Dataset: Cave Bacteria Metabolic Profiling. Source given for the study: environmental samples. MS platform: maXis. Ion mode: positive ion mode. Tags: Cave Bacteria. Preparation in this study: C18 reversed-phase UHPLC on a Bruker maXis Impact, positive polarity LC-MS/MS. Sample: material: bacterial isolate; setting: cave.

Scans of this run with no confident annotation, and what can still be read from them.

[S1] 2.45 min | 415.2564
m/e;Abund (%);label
86.096;8;C5H12N+
102.056;5;C4H8NO2+
110.073;7;
116.071;10;C5H10NO2+
129.102;11;C6H13N2O+
143.118;8;C7H15N2O+
144.082;19;C10H10N+
147.078;8;
169.134;28;C9H17N2O+
171.113;4;C8H15N2O2+
173.096;6;C12H13O+
173.129;5;C8H17N2O2+
183.114;4;C9H15N2O2+
183.150;100;C10H19N2O+
184.155;10;
185.163;6;C10H21N2O+
197.130;26;C10H17N2O2+
198.134;5;
201.125;9;C9H17N2O3+
203.101;6;C8H15N2O4+
211.145;41;C11H19N2O2+
212.145;6;C15H18N+
213.124;19;C10H17N2O3+
214.127;22;
215.130;14;
217.118;8;C9H17N2O4+
219.136;12;
229.155;10;C11H21N2O3+
244.130;10;C10H18N3O4+
245.114;6;C10H17N2O5+
247.110;4;
298.177;9;C14H24N3O4+
316.187;33;C14H26N3O5+ (C5H9NO lost)
317.190;5;
415.257;5;C19H35N4O6+ (precursor)
Call: Ion C19H35N4O6+, likely [M+H]+ of C19H34N4O6; structure open. A better scan would help confirm this. Confidence 0.82.

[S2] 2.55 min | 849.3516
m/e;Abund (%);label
147.077;17;C5H11N2O3+
187.110;17;
203.104;28;
227.066;12;
229.156;19;C11H21N2O3+
231.098;48;
242.152;30;
244.093;39;
244.129;20;
245.078;91;
262.104;55;
263.105;12;
328.117;16;
346.126;61;
358.162;39;
375.187;43;
447.175;26;
457.160;14;
459.205;12;
475.169;88;
476.172;21;
486.221;14;
504.230;13;
552.228;12;
560.259;24;
562.268;14;
570.242;27;
571.245;14;
588.255;51;
589.257;14;
698.298;15;
716.311;32;
717.315;20;
832.325;12;C33H50N7O18+ (NH3 lost)
847.292;16;
849.351;100;C33H53N8O18+ (precursor)
Call: Best ion formula, uncertain: C33H53N8O18+. Confidence 0.67.

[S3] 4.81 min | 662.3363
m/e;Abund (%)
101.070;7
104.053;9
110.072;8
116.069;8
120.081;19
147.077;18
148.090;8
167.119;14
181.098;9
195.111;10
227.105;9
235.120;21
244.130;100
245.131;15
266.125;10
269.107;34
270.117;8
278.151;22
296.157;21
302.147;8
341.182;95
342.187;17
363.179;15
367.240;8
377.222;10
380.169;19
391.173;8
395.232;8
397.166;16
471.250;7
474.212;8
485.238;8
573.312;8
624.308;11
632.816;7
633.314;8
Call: Small ions: 116.069 C5H10NO2+, 101.070 C4H9N2O+. No confident formula. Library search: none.

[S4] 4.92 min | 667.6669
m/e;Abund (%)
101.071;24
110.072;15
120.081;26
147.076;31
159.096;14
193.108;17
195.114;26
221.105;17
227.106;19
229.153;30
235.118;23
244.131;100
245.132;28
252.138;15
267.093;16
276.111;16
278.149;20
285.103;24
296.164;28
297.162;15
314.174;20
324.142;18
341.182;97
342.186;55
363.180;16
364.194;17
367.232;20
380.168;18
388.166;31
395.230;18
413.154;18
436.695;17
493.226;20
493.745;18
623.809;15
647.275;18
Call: Small ions: 101.071 C4H9N2O+. Formula candidates: C42H87N2O3+, score 0.31. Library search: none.

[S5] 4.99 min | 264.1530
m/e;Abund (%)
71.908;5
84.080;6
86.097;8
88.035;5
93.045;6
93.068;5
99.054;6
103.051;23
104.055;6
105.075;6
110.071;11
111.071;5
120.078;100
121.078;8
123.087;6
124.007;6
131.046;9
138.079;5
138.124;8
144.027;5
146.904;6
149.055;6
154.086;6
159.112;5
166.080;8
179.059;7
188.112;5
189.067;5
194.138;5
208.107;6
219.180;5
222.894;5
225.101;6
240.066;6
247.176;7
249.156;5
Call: Small ions: 86.097 C5H12N+, 84.080 C5H10N+. No confident formula. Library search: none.

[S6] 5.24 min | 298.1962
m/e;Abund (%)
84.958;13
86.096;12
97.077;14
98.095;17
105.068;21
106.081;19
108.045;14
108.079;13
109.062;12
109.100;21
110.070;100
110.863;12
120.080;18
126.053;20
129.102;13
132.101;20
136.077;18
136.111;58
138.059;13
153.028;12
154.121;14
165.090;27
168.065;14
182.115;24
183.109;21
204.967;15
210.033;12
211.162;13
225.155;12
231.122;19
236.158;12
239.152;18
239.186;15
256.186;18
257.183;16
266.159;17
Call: Mass differences fit C2H2O to 256.186. Small ions: 97.077 C5H9N2+, 86.096 C5H12N+. No confident formula. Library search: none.
